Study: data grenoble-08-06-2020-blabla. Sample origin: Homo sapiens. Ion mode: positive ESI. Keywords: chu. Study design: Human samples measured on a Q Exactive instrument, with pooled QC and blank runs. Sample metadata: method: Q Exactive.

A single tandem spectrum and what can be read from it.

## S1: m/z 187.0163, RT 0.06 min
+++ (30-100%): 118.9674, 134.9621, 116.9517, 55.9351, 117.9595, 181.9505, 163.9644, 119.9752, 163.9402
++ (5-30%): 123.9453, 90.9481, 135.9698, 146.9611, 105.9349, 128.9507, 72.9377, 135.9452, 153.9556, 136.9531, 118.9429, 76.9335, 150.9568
Reads as inorganic or metal-containing ion. (p = 0.65)
